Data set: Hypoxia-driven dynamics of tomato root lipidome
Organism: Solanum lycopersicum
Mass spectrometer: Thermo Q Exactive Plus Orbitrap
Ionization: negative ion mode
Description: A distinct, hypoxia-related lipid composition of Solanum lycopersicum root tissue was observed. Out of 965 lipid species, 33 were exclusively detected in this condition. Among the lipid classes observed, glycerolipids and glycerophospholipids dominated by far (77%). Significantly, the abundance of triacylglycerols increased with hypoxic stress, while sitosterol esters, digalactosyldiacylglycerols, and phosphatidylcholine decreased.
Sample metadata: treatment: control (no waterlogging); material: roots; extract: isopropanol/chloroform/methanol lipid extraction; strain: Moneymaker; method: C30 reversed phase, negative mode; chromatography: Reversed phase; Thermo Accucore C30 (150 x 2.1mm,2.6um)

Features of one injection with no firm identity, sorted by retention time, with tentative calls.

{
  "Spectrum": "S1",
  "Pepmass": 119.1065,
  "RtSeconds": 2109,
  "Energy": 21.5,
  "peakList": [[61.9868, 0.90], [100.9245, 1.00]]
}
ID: Likely inorganic or metal-containing ion. This scan alone may not settle the call. The spectrum may be mixed.

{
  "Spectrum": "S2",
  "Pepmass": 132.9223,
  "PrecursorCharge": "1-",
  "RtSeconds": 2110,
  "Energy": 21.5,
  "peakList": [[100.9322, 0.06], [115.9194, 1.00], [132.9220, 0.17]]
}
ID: Likely inorganic or metal-containing ion.

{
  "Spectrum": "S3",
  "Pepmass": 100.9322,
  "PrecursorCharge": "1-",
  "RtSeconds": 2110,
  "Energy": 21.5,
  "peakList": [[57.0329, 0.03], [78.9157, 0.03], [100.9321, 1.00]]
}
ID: Likely inorganic or metal-containing ion. This scan alone may not settle the call.

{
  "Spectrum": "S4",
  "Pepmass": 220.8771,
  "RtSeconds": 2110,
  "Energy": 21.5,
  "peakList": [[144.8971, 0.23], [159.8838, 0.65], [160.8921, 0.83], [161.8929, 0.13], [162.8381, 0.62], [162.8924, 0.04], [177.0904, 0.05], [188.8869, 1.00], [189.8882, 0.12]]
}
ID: Likely inorganic or metal-containing ion.

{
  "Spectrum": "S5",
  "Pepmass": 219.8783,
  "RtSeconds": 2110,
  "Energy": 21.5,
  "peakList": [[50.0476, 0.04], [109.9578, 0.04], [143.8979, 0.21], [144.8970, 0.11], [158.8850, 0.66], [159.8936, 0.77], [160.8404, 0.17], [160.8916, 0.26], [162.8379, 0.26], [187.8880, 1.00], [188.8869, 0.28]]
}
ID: Likely inorganic or metal-containing ion.

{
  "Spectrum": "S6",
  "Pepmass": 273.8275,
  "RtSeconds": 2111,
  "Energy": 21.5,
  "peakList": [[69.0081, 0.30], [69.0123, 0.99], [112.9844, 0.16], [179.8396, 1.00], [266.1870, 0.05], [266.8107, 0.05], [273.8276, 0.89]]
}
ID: Likely inorganic or metal-containing ion. This scan alone may not settle the call.

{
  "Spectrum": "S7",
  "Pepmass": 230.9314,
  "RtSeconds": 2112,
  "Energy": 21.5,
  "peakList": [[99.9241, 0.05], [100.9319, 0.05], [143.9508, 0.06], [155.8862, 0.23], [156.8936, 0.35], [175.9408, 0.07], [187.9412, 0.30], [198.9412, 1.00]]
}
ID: Likely inorganic or metal-containing ion.

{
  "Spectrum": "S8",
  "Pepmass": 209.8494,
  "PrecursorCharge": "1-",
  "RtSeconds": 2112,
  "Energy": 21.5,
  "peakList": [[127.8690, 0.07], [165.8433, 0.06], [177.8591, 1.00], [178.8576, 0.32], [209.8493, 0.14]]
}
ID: Likely inorganic or metal-containing ion.

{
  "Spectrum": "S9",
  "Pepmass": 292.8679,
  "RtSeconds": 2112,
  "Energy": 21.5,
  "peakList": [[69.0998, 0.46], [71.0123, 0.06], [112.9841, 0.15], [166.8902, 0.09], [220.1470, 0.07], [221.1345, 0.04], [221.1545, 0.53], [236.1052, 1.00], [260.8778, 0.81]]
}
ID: Likely inorganic or metal-containing ion. This scan alone may not settle the call. The spectrum may be mixed.

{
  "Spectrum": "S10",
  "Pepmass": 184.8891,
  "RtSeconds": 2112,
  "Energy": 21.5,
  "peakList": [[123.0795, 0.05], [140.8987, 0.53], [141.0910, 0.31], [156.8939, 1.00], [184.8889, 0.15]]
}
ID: Mass differences fit CO to 156.8939, CO2 to 140.8987. The spectrum may be mixed.

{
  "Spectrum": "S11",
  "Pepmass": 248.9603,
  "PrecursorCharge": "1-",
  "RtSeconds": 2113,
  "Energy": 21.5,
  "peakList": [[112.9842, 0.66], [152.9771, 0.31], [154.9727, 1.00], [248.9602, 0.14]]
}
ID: Likely inorganic or metal-containing ion.

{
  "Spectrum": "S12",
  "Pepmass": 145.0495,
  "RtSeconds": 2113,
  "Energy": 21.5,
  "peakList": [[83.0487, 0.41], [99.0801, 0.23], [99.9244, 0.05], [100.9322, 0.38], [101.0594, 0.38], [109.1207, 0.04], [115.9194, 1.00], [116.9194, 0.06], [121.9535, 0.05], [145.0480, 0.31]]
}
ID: Likely inorganic or metal-containing ion. This scan alone may not settle the call. The spectrum may be mixed.

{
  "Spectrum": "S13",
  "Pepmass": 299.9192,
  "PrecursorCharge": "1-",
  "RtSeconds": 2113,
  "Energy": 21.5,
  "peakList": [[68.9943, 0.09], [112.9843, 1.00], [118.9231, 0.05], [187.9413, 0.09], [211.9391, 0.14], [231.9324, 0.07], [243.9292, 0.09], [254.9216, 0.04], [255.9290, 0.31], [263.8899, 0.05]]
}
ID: Likely inorganic or metal-containing ion.

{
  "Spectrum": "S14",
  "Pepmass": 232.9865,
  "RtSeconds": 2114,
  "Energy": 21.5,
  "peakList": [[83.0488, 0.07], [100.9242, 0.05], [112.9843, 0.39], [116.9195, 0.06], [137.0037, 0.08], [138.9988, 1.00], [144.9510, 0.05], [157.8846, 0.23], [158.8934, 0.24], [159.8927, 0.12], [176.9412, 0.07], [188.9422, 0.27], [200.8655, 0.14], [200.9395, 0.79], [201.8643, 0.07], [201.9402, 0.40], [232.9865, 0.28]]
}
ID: Likely inorganic or metal-containing ion. The spectrum may be mixed.

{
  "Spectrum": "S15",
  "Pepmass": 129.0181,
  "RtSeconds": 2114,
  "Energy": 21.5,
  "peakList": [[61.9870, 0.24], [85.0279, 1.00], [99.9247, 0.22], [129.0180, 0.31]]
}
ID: Likely inorganic or metal-containing ion. This scan alone may not settle the call. The spectrum may be mixed.

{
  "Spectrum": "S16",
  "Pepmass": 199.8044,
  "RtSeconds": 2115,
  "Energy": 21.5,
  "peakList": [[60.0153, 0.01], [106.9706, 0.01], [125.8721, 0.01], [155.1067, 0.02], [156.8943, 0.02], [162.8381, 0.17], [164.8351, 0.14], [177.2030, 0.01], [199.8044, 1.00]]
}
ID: Likely inorganic or metal-containing ion. This scan alone may not settle the call.

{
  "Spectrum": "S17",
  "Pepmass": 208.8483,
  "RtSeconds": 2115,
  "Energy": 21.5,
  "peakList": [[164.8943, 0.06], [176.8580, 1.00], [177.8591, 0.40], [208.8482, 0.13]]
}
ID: Likely inorganic or metal-containing ion.

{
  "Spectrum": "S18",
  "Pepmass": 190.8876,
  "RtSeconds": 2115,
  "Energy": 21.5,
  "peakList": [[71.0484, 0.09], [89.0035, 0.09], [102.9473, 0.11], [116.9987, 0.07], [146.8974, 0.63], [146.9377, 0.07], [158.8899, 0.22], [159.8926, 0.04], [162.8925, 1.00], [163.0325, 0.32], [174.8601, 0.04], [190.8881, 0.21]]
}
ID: Likely inorganic or metal-containing ion. The spectrum may be mixed.

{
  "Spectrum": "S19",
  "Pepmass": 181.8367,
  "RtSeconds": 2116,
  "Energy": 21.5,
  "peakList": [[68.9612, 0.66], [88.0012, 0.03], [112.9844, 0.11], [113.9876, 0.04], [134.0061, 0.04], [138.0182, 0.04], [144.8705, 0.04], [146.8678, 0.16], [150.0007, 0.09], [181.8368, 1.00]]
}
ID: Likely inorganic or metal-containing ion.
